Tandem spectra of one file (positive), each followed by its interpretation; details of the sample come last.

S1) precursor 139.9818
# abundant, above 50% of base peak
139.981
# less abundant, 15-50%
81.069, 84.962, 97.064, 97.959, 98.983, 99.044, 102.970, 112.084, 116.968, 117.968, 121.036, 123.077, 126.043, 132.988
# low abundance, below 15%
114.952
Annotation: Likely inorganic or metal-containing ion. This scan alone may not settle the call. Retention time: 1.2 min.

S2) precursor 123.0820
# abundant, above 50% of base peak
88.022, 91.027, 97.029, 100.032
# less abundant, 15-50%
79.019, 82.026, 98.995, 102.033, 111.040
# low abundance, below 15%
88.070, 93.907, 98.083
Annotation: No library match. Formula: undetermined. Fragments with one fitting formula: 79.019 C5H3O+. Retention time: 2.4 min.

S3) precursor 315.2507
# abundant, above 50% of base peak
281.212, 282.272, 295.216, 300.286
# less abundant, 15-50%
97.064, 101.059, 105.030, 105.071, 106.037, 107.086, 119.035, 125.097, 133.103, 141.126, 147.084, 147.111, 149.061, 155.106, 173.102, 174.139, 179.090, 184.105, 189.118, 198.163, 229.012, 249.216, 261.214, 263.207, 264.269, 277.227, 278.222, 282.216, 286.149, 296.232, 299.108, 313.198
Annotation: Tentative composition C18H35O4+. This scan alone may not settle the call. Some main peaks are unassigned, so the spectrum may be mixed. Retention time: 5.5 min.

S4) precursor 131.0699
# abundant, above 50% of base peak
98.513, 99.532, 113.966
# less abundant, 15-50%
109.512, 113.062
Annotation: C6H11O3+; most likely C6H10O3 as [M+H]+. No structure assigned. Some main peaks are unassigned, so the spectrum may be mixed. Retention time: 1.5 min.

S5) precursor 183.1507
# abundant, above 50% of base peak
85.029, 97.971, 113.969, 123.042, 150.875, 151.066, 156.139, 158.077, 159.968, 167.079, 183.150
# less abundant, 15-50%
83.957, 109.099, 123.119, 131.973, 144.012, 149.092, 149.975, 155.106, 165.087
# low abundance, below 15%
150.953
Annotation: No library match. Formula: undetermined. Mass differences fit HCN to 156.139. Fragments with one fitting formula: 156.139 C9H18NO+. Retention time: 3.8 min.

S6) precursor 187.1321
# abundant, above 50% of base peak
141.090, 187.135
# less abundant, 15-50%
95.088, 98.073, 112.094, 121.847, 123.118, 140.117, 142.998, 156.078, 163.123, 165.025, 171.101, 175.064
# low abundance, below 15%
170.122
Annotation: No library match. Formula: undetermined. Mass differences fit C2H6O to 141.090. Retention time: 2.7 min.

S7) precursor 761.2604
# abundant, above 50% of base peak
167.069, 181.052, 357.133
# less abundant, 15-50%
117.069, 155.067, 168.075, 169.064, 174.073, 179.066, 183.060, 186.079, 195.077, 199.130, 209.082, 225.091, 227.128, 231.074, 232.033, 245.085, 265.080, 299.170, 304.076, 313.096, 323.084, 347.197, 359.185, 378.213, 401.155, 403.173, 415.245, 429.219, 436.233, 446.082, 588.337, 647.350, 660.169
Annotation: C37H45O17+; most likely C37H44O17 as [M+H]+. No structure assigned. This scan alone may not settle the call. Retention time: 3.7 min.
Chance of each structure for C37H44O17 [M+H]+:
  COc1cc(C(=O)OCC2OC(Oc3c(OC)cc(C4OCC5C(c6cc(OC)c(O)c(OC)c6)OCC45)cc3OC)C(O)C(O)C2O)cc(OC)c1O (in silico) 0.17
  not listed 0.83
Peak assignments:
  m/z 117.069 C9H9+
  m/z 167.069 C9H11O3+
  m/z 169.064 C12H9O+
  m/z 209.082 C11H13O4+
  m/z 225.091 C15H13O2+
  m/z 227.128 C12H19O4+
  m/z 245.085 C7H17O9+
  m/z 299.170 C12H27O8+
  m/z 357.133 C20H21O6+
  m/z 359.185 C21H27O5+
  m/z 401.155 C29H21O2+
  m/z 403.173 C22H27O7+
  m/z 415.245 C25H35O5+
  m/z 446.082 C21H18O11+•
  m/z 660.169 C31H32O16+•

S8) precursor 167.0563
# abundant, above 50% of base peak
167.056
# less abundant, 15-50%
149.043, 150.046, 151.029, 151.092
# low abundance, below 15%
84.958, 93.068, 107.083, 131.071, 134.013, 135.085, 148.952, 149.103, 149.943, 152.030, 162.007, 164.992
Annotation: Tentative composition C5H11O6+. This scan alone may not settle the call. Retention time: 3.0 min.

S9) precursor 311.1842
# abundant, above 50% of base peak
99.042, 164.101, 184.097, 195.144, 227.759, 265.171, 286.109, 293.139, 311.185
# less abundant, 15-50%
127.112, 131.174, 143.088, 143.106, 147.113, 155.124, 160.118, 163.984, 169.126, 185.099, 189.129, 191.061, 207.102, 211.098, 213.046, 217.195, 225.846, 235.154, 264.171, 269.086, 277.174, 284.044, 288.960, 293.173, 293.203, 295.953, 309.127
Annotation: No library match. Formula: undetermined. Mass differences fit H2O to 293.173. Fragments with one fitting formula: 127.112 C8H15O+. Retention time: 3.6 min.

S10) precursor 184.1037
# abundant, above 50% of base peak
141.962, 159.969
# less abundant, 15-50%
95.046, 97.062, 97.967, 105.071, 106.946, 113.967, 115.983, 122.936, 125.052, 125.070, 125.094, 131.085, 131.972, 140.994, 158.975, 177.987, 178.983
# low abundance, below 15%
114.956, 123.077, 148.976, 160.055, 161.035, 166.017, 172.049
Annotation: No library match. Formula: undetermined. Retention time: 1.4 min.

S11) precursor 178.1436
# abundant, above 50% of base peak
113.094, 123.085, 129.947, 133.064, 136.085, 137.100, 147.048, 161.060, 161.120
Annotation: Tentative composition C8H20NO3+. Some main peaks are unassigned, so the spectrum may be mixed. Retention time: 2.8 min.

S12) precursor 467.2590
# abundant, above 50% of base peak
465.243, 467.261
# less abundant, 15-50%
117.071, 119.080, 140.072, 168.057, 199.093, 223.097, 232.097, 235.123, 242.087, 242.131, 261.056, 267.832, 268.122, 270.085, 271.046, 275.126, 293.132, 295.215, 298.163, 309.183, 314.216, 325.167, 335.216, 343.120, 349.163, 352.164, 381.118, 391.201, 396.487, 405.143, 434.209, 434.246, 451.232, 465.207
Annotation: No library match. Formula: undetermined. Mass differences fit C5H8O4 to 335.216. Fragments with one fitting formula: 119.080 C4H11N2O2+. Retention time: 3.5 min.

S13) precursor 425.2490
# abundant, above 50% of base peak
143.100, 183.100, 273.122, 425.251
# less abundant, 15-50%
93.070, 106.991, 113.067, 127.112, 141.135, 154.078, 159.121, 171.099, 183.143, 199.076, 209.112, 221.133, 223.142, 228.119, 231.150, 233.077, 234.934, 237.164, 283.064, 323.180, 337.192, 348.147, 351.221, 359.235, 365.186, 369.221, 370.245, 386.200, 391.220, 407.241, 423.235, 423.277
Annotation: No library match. Formula: undetermined. Fragments with one fitting formula: 127.112 C8H15O+, 93.070 C7H9+. Retention time: 4.4 min.

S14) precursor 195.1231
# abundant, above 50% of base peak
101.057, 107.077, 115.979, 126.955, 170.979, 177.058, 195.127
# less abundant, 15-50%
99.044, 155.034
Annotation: Tentative composition C8H19O5+. This ion alone may not settle the call. Some main peaks are unassigned, so the spectrum may be mixed. Retention time: 1.0 min.

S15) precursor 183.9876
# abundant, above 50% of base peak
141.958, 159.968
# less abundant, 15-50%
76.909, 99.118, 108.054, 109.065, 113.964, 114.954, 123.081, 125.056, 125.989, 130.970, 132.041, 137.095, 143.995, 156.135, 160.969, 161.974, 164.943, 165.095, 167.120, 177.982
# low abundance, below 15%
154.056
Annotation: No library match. Formula: undetermined. Retention time: 1.2 min.

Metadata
Study organism: Homo sapiens
Acquired on: maXis
Preparation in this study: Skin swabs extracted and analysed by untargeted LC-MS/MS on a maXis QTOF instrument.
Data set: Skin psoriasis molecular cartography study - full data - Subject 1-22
